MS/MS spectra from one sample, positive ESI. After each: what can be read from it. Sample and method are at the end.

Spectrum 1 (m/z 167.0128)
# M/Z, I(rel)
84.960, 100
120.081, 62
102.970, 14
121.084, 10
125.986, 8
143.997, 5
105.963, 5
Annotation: Probably not a sample metabolite as such: calcium adduct ion, CaC5H7N2O2+. Observed at 0.6 min.

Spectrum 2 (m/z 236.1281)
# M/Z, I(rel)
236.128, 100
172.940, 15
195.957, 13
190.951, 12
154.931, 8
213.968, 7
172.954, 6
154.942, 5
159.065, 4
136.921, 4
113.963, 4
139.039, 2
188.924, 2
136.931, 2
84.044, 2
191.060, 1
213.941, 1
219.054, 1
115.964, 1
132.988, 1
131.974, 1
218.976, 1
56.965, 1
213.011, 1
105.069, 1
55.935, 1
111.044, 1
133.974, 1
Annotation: Reads as inorganic or metal-containing ion. Observed at 0.6 min.

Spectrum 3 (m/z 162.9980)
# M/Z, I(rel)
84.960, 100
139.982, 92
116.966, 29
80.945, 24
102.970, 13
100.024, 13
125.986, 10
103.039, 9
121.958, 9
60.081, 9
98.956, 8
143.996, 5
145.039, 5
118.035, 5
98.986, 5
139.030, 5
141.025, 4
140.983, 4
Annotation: Reads as inorganic or metal-containing ion. This scan alone may not settle the call. Observed at 0.6 min.

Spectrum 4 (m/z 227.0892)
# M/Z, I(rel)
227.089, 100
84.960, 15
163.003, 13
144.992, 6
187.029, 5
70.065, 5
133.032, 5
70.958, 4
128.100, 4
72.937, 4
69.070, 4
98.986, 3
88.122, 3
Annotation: Low-mass fragments fit 70.065 C4H8N+, 69.070 C5H9+. Formula: undetermined. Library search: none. Observed at 0.6 min.

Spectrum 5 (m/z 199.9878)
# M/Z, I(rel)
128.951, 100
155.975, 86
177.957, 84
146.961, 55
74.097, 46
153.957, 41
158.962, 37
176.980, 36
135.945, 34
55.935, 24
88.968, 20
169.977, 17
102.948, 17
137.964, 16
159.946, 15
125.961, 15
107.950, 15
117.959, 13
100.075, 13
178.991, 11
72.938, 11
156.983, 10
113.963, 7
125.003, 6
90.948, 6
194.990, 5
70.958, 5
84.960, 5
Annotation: Reads as inorganic or metal-containing ion. Observed at 0.6 min.

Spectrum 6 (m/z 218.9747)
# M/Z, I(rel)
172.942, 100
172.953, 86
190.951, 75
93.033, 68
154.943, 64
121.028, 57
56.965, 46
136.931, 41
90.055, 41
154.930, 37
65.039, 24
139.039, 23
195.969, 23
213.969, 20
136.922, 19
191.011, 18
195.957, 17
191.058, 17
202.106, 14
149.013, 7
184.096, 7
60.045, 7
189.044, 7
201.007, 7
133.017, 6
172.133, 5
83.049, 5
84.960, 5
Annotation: Reads as inorganic or metal-containing ion. Observed at 0.7 min.

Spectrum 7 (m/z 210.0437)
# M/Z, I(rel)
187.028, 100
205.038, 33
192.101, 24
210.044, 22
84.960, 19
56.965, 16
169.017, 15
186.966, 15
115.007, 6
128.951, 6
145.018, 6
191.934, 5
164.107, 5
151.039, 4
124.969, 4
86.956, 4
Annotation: Probably not a sample metabolite as such: calcium adduct ion, CaC8H12NO3+. Observed at 0.7 min.

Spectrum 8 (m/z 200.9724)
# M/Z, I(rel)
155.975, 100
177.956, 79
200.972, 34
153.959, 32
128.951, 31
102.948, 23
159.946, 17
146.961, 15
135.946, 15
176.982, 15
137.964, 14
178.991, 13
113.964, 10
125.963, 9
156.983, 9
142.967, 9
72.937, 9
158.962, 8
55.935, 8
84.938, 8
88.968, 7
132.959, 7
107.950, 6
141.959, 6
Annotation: Reads as inorganic or metal-containing ion. Observed at 0.7 min.

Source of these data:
Source: Mus musculus
Instrument: Q Exactive
Extract: methanol-water (4:1)
Material: serum
Health: healthy
Treatment: control (no sleep deprivation)
Strain: C57BL/6N
Method: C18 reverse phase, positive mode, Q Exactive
Study: ONR Primary - plasma
Keywords: sleep, GNPS, plasma, metabolomics
Accession: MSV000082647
